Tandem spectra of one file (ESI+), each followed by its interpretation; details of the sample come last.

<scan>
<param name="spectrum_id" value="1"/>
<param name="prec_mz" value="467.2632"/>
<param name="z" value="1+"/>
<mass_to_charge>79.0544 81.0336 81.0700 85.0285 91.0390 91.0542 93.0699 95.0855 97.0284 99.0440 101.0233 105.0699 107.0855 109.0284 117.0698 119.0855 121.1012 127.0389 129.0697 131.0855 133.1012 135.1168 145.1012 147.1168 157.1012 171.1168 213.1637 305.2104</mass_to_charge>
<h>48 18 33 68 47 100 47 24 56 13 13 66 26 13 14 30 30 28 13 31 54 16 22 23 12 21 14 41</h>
<ion>"C6H7+" "C5H5O+" "C6H9+" "C4H5O2+" "C3H7O3+" "C7H7+" "C7H9+" "C7H11+" "C5H5O2+" "C5H7O2+" "C4H5O3+" "C8H9+" "C8H11+" "C6H5O2+" "C9H9+" "C9H11+" "C9H13+" "C6H7O3+" "C10H9+" "C10H11+" "C10H13+" "C10H15+" "" "C11H15+" "C12H13+" "C13H15+" "C16H21+" "C19H29O3+"</ion>
</scan>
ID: Likely the lipid MGMG 16:4 (C25H40O9, [M+H-H2O]+). Estimated probability 0.78. Retention 548 s.

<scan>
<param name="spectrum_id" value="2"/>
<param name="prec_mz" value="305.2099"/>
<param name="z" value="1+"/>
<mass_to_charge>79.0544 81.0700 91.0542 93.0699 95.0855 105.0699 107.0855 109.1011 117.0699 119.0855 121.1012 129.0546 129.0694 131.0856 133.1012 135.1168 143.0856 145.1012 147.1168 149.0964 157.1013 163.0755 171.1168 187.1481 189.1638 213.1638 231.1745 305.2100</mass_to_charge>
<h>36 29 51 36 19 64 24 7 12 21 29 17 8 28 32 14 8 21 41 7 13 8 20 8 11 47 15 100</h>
<ion>"C6H7+" "C6H9+" "C7H7+" "C7H9+" "C7H11+" "C8H9+" "C8H11+" "C8H13+" "C9H9+" "C9H11+" "C9H13+" "C6H9O3+" "C10H9+" "C10H11+" "C10H13+" "C10H15+" "C11H11+" "" "C11H15+" "C10H13O+" "C12H13+" "C10H11O2+" "C13H15+" "C14H19+" "C14H21+" "C16H21+" "C16H23O+" "C19H29O3+ precursor"</ion>
</scan>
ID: A weak lead: MG 16:4, C19H30O4, [M+H-H2O]+. Estimated probability 0.64. Retention 548 s.

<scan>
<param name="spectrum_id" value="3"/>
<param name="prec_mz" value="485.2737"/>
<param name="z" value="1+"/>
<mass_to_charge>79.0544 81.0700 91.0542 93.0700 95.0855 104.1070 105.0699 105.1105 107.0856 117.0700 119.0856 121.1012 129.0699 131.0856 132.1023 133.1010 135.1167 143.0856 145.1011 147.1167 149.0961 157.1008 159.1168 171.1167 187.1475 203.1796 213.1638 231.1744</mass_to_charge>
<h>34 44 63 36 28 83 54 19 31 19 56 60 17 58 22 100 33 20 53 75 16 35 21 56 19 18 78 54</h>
<ion>"C6H7+" "C6H9+" "C7H7+" "C7H9+" "C7H11+" "" "C8H9+" "" "C8H11+" "C9H9+" "C9H11+" "C9H13+" "C10H9+" "C10H11+" "" "C10H13+" "C10H15+" "C11H11+" "" "C11H15+" "C10H13O+" "C12H13+" "C12H15+" "C13H15+" "C14H19+" "C15H23+" "C16H21+" "C16H23O+"</ion>
</scan>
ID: A weak lead: MGMG 16:4, C25H40O9, [M+H]+. Estimated probability 0.59. Retention 559 s.

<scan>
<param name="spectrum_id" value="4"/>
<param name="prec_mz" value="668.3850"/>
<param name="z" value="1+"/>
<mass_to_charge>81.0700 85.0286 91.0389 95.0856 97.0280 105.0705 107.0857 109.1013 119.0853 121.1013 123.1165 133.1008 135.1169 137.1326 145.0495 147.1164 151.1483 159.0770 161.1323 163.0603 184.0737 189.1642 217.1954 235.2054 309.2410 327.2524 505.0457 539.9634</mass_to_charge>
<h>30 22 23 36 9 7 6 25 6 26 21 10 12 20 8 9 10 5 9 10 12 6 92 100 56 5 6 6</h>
<ion>"C6H9+" "C4H5O2+" "C3H7O3+" "C7H11+" "C5H5O2+" "C8H9+" "C8H11+" "C8H13+" "C9H11+" "C9H13+" "C9H15+" "C10H13+" "C10H15+" "C10H17+" "C6H9O4+" "C11H15+" "C11H19+" "" "C12H17+" "C6H11O5+" "C9H12O4+•" "C14H21+" "C16H25+" "C16H27O+" "" "C19H35O4+" "" ""</ion>
</scan>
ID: Tentative composition C31H58NO14+. Retention 567 s.

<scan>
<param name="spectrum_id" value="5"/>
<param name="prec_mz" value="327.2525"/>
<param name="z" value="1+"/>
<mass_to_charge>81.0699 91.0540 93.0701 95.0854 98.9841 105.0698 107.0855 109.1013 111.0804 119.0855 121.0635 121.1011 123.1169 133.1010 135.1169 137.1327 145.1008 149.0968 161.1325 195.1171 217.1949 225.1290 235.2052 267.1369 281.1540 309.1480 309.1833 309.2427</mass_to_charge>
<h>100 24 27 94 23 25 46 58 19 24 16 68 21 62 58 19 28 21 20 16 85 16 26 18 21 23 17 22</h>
<ion>"C6H9+" "C7H7+" "C7H9+" "C7H11+" "" "C8H9+" "C8H11+" "C8H13+" "C7H11O+" "C9H11+" "" "C9H13+" "C9H15+" "C10H13+" "C10H15+" "C10H17+" "" "C10H13O+" "C12H17+" "" "C16H25+" "" "C16H27O+" "" "" "" "" "C19H33O3+"</ion>
</scan>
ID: A weak lead: MG 16:2, C19H34O4, [M+H]+. A better scan would help confirm this. Estimated probability 0.69. Retention 567 s.

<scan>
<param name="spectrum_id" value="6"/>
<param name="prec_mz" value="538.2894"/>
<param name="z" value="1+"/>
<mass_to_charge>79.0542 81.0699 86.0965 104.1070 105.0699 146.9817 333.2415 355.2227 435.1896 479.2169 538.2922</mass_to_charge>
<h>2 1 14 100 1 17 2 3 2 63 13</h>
<ion>"" "" "C5H12N+" "C5H14NO+" "" "C2H5NaO4P+" "" "" "" "C23H37NaO7P+" "C26H46NNaO7P+ precursor"</ion>
</scan>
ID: A weak lead: LPC 18:4, C26H46NO7P, [M+Na]+. Estimated probability 0.59. Retention 571 s.

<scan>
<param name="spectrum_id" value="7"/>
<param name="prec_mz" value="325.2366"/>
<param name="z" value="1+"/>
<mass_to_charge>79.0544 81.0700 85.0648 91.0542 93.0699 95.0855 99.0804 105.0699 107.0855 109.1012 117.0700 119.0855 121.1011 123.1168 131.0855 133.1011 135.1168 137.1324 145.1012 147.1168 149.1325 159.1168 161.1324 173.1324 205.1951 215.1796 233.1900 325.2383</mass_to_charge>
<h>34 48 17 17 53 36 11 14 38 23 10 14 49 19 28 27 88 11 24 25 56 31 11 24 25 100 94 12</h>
<ion>"C6H7+" "C6H9+" "C5H9O+" "C7H7+" "C7H9+" "C7H11+" "C6H11O+" "C8H9+" "C8H11+" "C8H13+" "C9H9+" "C9H11+" "C9H13+" "C9H15+" "C10H11+" "C10H13+" "C10H15+" "C10H17+" "" "C11H15+" "C11H17+" "C12H15+" "C12H17+" "C13H17+" "C15H25+" "C16H23+" "C16H25O+" "C19H33O4+ precursor"</ion>
</scan>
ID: Likely the lipid MG 16:3 (C19H32O4, [M+H]+). Estimated probability 0.88. Retention 577 s.

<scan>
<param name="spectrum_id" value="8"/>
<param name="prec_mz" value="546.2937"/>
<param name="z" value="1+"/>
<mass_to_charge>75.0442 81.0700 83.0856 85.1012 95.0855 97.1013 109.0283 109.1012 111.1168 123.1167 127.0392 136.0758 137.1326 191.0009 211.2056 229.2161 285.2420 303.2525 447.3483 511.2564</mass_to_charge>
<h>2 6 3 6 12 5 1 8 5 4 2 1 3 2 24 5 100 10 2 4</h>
<ion>"" "C6H9+" "" "C6H13+" "C7H11+" "C7H13+" "" "C8H13+" "C8H15+" "C9H15+" "" "" "" "" "C14H27O+" "C14H29O2+" "C17H33O3+" "C17H35O4+" "" "C23H43O10S+"</ion>
</scan>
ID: A weak lead: SQMG 14:0, C23H44O11S, [M+NH4]+. Estimated probability 0.67. Retention 578 s.

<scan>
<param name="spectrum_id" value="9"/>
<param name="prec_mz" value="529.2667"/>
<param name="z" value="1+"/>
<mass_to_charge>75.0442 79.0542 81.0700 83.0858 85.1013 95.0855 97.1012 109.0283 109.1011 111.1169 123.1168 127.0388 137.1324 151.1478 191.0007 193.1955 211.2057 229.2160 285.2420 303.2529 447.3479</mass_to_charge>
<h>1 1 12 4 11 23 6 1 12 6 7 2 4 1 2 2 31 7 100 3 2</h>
<ion>"" "" "C6H9+" "C6H11+" "C6H13+" "C7H11+" "C7H13+" "" "C8H13+" "C8H15+" "C9H15+" "" "C10H17+" "" "" "" "C14H27O+" "C14H29O2+" "C17H33O3+" "" ""</ion>
</scan>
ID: Likely the lipid SQMG 14:0 (C23H44O11S, [M+H]+). Estimated probability 0.83. Retention 585 s.

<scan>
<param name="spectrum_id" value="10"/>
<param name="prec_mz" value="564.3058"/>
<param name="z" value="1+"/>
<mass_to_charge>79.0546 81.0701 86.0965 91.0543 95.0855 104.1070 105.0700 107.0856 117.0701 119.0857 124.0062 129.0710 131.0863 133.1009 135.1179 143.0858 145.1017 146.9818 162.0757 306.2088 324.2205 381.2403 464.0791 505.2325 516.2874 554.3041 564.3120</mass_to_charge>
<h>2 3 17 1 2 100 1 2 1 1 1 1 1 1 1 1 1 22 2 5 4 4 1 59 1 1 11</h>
<ion>"" "" "C5H12N+" "" "" "C5H14NO+" "" "" "" "" "" "" "" "" "" "" "" "C2H5NaO4P+" "" "" "" "" "" "C25H39NaO7P+" "" "" "C28H48NNaO7P+ precursor"</ion>
</scan>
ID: Likely the lipid LPC 20:5 (C28H48NO7P, [M+Na]+). Another ion of the same compound would help confirm this. Estimated probability 0.77. Retention 588 s.

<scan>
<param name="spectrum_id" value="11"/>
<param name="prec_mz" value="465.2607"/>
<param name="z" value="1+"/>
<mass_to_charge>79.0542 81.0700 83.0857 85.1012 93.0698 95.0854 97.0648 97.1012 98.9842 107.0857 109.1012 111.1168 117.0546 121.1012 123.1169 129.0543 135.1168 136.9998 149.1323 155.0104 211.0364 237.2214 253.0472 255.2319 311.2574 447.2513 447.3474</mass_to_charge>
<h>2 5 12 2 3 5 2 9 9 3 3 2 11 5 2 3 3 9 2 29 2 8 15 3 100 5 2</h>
<ion>"" "C6H9+" "C6H11+" "" "" "C7H11+" "" "C7H13+" "H4O4P+" "" "" "" "C5H9O3+" "C9H13+" "" "" "" "C3H6O4P+" "" "C3H8O5P+" "" "C16H29O+" "C8H14O7P+" "" "C19H35O3+" "C22H40O7P+" ""</ion>
</scan>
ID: Tentative composition C22H42O8P+. Estimated probability 0.81. Retention 588 s.

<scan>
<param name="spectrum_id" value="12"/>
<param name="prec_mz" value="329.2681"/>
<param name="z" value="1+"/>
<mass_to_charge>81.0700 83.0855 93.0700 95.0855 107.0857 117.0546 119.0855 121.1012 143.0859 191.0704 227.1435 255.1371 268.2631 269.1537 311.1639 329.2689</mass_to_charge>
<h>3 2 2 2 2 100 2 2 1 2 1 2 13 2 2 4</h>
<ion>"" "" "" "" "" "C5H9O3+" "" "" "" "" "" "" "" "" "" "C19H37O4+ precursor"</ion>
</scan>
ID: Tentative composition C19H37O4+. Retention 589 s.

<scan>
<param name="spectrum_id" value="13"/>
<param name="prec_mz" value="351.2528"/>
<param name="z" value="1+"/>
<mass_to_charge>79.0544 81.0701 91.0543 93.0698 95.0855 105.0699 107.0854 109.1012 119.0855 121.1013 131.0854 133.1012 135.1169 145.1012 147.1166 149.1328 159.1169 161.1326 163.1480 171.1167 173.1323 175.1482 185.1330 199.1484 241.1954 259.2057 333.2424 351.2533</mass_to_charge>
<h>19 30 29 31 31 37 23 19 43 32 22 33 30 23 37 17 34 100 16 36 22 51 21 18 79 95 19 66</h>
<ion>"C6H7+" "C6H9+" "C7H7+" "C7H9+" "C7H11+" "C8H9+" "C8H11+" "C8H13+" "C9H11+" "C9H13+" "C10H11+" "C10H13+" "C10H15+" "" "C11H15+" "C11H17+" "C12H15+" "C12H17+" "C12H19+" "C13H15+" "C13H17+" "C13H19+" "C14H17+" "" "C18H25+" "C18H27O+" "C21H33O3+" "C21H35O4+ precursor"</ion>
</scan>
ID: Likely the lipid MG 18:4 (C21H34O4, [M+H]+). Estimated probability 0.72. Retention 591 s.

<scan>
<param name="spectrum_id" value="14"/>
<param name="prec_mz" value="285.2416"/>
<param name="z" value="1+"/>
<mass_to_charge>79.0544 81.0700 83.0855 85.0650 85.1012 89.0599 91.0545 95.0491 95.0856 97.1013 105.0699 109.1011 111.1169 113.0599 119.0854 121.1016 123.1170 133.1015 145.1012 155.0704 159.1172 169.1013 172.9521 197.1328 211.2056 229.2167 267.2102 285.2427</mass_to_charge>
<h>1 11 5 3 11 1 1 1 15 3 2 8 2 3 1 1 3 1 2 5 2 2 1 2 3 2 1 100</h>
<ion>"C6H7+" "C6H9+" "C6H11+" "C5H9O+" "C6H13+" "" "C7H7+" "C6H7O+" "C7H11+" "C7H13+" "C8H9+" "C8H13+" "C8H15+" "C6H9O2+" "C9H11+" "C9H13+" "C9H15+" "C10H13+" "" "" "" "" "" "" "C14H27O+" "C14H29O2+" "" "C17H33O3+ precursor"</ion>
</scan>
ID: A weak lead: MG 14:0, C17H34O4, [M+H-H2O]+. Estimated probability 0.65. Retention 593 s.

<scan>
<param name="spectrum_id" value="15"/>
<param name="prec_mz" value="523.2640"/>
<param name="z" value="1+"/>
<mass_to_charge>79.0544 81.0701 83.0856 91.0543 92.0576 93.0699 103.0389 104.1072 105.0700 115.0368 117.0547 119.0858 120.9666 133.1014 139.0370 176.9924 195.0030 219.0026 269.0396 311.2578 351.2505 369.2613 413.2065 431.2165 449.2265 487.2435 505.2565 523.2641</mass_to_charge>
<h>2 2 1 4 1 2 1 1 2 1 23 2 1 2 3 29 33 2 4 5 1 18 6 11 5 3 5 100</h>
<ion>"C6H7+" "C6H9+" "" "C7H7+" "" "C7H9+" "" "" "C8H9+" "" "C5H9O3+" "C9H11+" "" "C10H13+" "C5H8NaO3+" "C3H7NaO5P+" "C3H9NaO6P+" "C5H9NaO6P+" "" "C19H35O3+" "" "C19H38NaO5+" "" "C19H37NaO7P+" "C19H39NaO8P+" "" "" "C22H45NaO10P+ precursor"</ion>
</scan>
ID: A weak lead: LPG 16:0;O, C22H45O10P, [M+Na]+. Estimated probability 0.78. Retention 594 s.

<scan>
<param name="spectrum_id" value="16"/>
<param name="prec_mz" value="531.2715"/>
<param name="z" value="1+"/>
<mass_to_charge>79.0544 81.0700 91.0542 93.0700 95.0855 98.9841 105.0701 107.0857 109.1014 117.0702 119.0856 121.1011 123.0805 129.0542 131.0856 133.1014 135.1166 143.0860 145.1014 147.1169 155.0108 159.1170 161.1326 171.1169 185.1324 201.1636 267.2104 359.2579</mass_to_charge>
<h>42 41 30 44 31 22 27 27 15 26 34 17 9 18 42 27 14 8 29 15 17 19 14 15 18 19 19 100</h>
<ion>"C6H7+" "C6H9+" "C7H7+" "C7H9+" "C7H11+" "H4O4P+" "C8H9+" "C8H11+" "C8H13+" "C9H9+" "C9H11+" "C9H13+" "C8H11O+" "C6H9O3+" "C10H11+" "C10H13+" "C10H15+" "C11H11+" "" "C11H15+" "C3H8O5P+" "C12H15+" "C12H17+" "C13H15+" "C14H17+" "C15H21+" "C20H27+" "C23H35O3+"</ion>
</scan>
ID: A weak lead: LPG 20:5, C26H43O9P, [M+H]+. Estimated probability 0.59. Retention 594 s.

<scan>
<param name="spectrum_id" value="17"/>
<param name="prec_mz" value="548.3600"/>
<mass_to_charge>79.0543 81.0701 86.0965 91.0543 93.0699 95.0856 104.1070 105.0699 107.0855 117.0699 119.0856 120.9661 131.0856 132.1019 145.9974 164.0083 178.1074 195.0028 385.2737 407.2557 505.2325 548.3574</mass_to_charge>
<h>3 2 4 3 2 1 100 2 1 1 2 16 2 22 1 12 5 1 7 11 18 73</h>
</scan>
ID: Fragments with one fitting formula: 132.1019 C6H14NO2+, 104.1070 C5H14NO+. Commonly read as 104.1070 (choline), though other structures fit. Retention 594 s.

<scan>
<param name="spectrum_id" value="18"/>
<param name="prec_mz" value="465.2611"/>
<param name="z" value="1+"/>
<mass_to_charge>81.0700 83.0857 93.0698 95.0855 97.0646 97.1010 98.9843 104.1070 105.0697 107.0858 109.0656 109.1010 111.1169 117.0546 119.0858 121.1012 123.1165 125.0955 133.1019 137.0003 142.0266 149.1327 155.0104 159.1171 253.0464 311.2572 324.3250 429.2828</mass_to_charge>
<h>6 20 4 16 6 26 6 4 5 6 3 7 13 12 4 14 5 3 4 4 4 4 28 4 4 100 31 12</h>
<ion>"C6H9+" "C6H11+" "C7H9+" "C7H11+" "C6H9O+" "C7H13+" "H4O4P+" "" "C8H9+" "C8H11+" "" "C8H13+" "C8H15+" "C5H9O3+" "C9H11+" "C9H13+" "C9H15+" "" "" "" "" "" "C3H8O5P+" "" "" "C19H35O3+" "" ""</ion>
</scan>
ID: Tentative composition C22H42O8P+. Estimated probability 0.81. Retention 595 s.

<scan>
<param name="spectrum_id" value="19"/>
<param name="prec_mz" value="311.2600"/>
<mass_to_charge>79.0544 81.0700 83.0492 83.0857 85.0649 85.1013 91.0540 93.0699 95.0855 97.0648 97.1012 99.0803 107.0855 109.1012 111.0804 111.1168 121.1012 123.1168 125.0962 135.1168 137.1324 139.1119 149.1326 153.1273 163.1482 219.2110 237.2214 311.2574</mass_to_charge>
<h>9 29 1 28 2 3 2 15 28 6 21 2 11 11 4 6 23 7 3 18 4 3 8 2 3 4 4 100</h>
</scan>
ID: Fragments with one fitting formula: 163.1482 C12H19+, 153.1273 C10H17O+, 149.1326 C11H17+, 139.1119 C9H15O+, 137.1324 C10H17+, 135.1168 C10H15+, 125.0962 C8H13O+, 123.1168 C9H15+, 121.1012 C9H13+, 111.1168 C8H15+, 111.0804 C7H11O+, 109.1012 C8H13+, 107.0855 C8H11+, 99.0803 C6H11O+, 97.1012 C7H13+, 97.0648 C6H9O+, 95.0855 C7H11+, 93.0699 C7H9+, 91.0540 C7H7+, 85.1013 C6H13+, 85.0649 C5H9O+, 83.0857 C6H11+, 81.0700 C6H9+, 79.0544 C6H7+. Retention 597 s.

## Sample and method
Source given for the study: environmental samples
MS platform: Q Exactive
Extract: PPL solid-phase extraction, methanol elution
Latitude and longitude as deposited: 34.85 N, 121.59 W
Method: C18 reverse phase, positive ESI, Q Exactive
Material: seawater dissolved organic matter
Study: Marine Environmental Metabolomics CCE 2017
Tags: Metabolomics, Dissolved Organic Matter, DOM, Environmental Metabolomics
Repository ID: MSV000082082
